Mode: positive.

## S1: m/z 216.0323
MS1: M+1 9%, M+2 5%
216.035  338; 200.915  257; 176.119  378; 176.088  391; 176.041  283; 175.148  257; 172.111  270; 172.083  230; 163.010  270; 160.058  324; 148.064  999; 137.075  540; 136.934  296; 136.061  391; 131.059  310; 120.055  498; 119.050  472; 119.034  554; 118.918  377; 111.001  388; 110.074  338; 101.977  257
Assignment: Ion formula probably C8H10NO4S+. This scan alone may not settle the call. Some main peaks are unassigned, so the spectrum may be mixed. RT 1.2 min. Energy setting: 15.

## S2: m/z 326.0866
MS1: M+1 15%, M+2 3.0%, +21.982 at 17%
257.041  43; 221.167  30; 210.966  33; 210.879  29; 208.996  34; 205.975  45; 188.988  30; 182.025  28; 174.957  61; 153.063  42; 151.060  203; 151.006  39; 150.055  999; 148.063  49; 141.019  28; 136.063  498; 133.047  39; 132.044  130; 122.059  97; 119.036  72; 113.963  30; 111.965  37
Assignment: Ion formula probably C14H16NO8+. This scan alone may not settle the call. (p = 0.74). RT 1.5 min. Energy setting: 15.
Peak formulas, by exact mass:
- 150.055 C8H8NO2+
- 132.044 C8H6NO+
- 122.059 C7H8NO+

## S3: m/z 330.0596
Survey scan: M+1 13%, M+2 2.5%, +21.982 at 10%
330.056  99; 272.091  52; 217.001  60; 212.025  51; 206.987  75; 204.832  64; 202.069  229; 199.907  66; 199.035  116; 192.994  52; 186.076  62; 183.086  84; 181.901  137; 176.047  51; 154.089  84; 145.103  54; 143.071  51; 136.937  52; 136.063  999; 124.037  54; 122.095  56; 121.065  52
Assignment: Ion formula probably C10H13N5O6P+. (p = 0.87). RT 1.5 min. Energy setting: 15.
Peak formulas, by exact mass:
- 217.001 C6H6N2O5P+
- 176.047 C6H11NO3P+
- 143.071 C7H11O3+

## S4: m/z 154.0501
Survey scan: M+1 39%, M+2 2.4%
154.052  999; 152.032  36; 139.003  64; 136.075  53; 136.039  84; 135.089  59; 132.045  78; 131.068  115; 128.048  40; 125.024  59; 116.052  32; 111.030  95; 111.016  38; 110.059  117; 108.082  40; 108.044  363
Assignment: Mass differences fit H2O to 136.039, CO2 to 110.059, CH2O2 to 108.044. Small ions: 125.024 C6H5O3+. No confident formula. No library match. RT 1.7 min. Energy setting: 15.

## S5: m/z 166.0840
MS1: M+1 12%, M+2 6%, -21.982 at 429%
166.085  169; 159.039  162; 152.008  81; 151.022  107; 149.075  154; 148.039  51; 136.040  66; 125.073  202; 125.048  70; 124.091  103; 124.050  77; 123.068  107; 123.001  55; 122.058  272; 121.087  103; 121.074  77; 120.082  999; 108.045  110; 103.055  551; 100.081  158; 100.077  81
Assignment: Ion formula probably C7H13NNaO2+. Another ion of the same compound would help confirm this. RT 1.4 min. Energy setting: 15.

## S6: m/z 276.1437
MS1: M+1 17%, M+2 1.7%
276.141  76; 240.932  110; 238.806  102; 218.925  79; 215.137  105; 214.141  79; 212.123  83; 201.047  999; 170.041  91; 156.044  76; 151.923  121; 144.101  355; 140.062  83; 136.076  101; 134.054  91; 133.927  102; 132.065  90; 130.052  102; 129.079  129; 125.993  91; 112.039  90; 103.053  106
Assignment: Mass differences fit C5H8O4 to 144.101. Small ions: 132.065 C5H10NO3+, 112.039 C5H6NO2+. No confident formula. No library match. RT 1.5 min. Energy setting: 15.

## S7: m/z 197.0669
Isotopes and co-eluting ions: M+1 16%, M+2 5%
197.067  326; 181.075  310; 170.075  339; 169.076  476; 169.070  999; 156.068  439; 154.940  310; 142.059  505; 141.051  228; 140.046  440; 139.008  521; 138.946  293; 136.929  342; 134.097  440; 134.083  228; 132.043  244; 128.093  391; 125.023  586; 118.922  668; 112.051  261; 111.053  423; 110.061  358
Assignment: Ion formula C7H9N4O3+; adduct and structure open. This scan alone may not settle the call. Some main peaks are unassigned, so the spectrum may be mixed. RT 1.4 min. Energy setting: 15.

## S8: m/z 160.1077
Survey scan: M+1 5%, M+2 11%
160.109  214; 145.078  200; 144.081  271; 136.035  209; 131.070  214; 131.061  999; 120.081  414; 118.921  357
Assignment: Ion formula probably C6H14N3O2+. This scan alone may not settle the call. Some main peaks are unassigned, so the spectrum may be mixed. RT 1.2 min. Energy setting: 15.

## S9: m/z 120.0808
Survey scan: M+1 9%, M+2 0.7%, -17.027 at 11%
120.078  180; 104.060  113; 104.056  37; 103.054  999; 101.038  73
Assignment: Ion formula C8H10N+; adduct and structure open. This scan alone may not settle the call. (p = 0.98). RT 1.5 min. Energy setting: 15.
Peak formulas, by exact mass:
- 103.054 C8H7+ loss of NH3

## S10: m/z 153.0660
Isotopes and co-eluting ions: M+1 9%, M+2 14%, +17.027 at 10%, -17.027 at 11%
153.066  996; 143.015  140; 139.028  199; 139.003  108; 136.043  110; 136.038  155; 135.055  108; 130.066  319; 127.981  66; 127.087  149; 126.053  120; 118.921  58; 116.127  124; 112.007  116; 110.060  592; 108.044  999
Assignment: Likely formula C7H8N2O2 ([M+H]+, ion C7H9N2O2+). (p = 0.89). RT 1.6 min. Energy setting: 15.
Chance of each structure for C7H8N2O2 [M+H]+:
- 0.21 N1-Methyl-2-pyridone-5-carboxamide, Cn1cc(C(N)=O)ccc1=O
- 0.04 (6-oxocyclohexa-1,3-dien-1-yl)urea, NC(=O)NC1=CC=CCC1=O
- 0.75 not listed
Peak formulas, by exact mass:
- 153.066 precursor
- 136.038 C7H6NO2+ loss of NH3
- 135.055 C7H7N2O+ loss of H2O
- 110.060 C6H8NO+ loss of HNCO
- 108.044 C6H6NO+ loss of CH3NO

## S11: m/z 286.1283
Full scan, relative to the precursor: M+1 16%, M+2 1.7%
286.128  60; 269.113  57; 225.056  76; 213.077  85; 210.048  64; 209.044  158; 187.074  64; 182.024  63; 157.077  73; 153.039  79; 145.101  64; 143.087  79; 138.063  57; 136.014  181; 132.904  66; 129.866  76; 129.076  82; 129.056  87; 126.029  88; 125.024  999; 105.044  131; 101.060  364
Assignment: Ion formula probably C13H20NO6+. This scan alone may not settle the call. (p = 0.79). RT 1.7 min. Energy setting: 15.
Peak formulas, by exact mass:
- 286.128 precursor
- 213.077 C10H13O5+ loss of C3H7NO
- 209.044 C10H9O5+ loss of C3H11NO
- 187.074 C12H11O2+ loss of CH9NO4
- 153.039 C4H9O6+
- 145.101 C11H13+
- 129.056 C6H9O3+
- 125.024 C6H5O3+
- 101.060 C5H9O2+

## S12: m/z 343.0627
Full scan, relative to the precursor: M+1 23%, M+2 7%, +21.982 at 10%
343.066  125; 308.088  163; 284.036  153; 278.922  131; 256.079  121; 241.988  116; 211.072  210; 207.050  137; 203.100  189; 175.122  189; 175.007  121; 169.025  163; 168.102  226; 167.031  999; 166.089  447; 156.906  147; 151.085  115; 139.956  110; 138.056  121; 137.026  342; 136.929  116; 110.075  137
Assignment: Mass differences fit C6H8O6 to 167.031. Small ions: 138.056 C7H8NO2+. No confident formula. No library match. RT 1.5 min. Energy setting: 15.

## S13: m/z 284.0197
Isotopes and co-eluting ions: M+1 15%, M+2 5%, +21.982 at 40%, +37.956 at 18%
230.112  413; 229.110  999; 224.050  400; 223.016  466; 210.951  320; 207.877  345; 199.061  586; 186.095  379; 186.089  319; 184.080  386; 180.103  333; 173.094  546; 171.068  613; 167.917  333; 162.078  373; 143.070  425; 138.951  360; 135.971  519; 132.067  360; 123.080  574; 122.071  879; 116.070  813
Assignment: Ion formula probably C9H11NNaO6S+. Another ion of the same compound would help confirm this. Some main peaks are unassigned, so the spectrum may be mixed. RT 1.3 min. Energy setting: 15.

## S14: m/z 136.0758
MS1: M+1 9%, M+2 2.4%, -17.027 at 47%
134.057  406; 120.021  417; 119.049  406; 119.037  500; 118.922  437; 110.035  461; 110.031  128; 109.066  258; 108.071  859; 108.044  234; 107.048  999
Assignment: Ion formula C8H10NO+; adduct and structure open. RT 1.2 min. Energy setting: 15.

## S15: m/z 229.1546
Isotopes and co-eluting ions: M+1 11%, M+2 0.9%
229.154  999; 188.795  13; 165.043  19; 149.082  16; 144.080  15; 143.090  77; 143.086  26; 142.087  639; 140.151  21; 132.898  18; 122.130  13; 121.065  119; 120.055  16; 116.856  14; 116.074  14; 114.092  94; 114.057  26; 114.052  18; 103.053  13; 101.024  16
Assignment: Ion formula probably C11H21N2O3+. (p = 0.58). RT 1.6 min. Energy setting: 15.
Peak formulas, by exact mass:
- 229.154 precursor
- 142.087 C7H12NO2+ loss of C4H9NO
- 121.065 C8H9O+
- 114.092 C6H12NO+

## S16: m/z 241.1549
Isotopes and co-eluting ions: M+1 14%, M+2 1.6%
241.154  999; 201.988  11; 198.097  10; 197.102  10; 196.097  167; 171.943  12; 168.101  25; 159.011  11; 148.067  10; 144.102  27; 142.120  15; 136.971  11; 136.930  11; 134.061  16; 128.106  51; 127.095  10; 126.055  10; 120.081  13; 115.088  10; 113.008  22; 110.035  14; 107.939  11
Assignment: Ion formula probably C12H21N2O3+. This scan alone may not settle the call. (p = 0.80). RT 1.4 min. Energy setting: 15.
Peak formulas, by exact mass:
- 241.154 precursor
- 196.097 C10H14NO3+ loss of C2H7N
- 168.101 C9H14NO2+ loss of C3H7NO
- 144.102 C7H14NO2+ loss of C5H7NO
- 126.055 C6H8NO2+
- 120.081 C8H10N+
- 115.088 C5H11N2O+

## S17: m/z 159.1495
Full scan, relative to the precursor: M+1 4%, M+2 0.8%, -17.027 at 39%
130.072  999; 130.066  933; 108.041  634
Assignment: Ion formula probably C8H19N2O+. Some main peaks are unassigned, so the spectrum may be mixed. RT 1.3 min. Energy setting: 15.

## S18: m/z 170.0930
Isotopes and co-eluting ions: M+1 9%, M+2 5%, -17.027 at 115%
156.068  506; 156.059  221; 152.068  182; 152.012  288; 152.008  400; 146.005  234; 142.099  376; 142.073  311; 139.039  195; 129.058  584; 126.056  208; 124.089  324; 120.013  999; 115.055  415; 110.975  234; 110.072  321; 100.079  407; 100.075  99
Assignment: Ion formula C7H12N3O2+; adduct and structure open. This scan alone may not settle the call. Some main peaks are unassigned, so the spectrum may be mixed. RT 1.4 min. Energy setting: 15.

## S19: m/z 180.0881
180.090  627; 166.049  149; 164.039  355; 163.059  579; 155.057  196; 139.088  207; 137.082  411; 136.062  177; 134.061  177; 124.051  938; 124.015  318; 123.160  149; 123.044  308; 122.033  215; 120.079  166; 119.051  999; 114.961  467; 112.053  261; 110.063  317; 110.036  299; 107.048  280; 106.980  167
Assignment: Ion formula probably C7H10N5O+. This scan alone may not settle the call. Some main peaks are unassigned, so the spectrum may be mixed. RT 1.3 min. Energy setting: 15.

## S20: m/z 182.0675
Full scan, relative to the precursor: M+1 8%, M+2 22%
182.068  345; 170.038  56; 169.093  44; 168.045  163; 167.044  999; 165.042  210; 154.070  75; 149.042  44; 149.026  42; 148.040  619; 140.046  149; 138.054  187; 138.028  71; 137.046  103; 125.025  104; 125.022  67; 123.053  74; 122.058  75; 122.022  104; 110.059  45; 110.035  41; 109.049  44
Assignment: Likely formula C6H7N5O2 ([M+H]+, ion C6H8N5O2+). (p = 0.83). RT 1.5 min. Energy setting: 15.
Peak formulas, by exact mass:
- 182.068 precursor
- 165.042 C6H5N4O2+ loss of NH3
- 140.046 C5H6N3O2+ loss of CH2N2
- 137.046 C5H5N4O+ loss of CH3NO
- 110.035 C4H4N3O+ loss of C2H4N2O

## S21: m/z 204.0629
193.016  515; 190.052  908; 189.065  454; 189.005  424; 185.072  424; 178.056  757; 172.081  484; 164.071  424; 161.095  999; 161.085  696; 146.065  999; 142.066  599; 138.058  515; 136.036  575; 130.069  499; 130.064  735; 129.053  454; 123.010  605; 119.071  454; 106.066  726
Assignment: Ion formula probably C9H11NNaO3+. Another ion of the same compound would help confirm this. Some main peaks are unassigned, so the spectrum may be mixed. The spectrum may be mixed. RT 1.3 min. Energy setting: 15.

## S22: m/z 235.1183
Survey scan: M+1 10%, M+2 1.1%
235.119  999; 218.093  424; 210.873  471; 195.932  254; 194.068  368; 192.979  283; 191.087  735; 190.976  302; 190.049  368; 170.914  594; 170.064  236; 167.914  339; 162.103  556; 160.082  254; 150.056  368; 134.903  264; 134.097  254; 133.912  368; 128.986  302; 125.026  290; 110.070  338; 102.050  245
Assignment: Ion formula C11H15N4O2+; adduct and structure open. This scan alone may not settle the call. Some main peaks are unassigned, so the spectrum may be mixed. RT 1.2 min. Energy setting: 15.

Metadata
MS platform: Waters SYNAPT G2-S
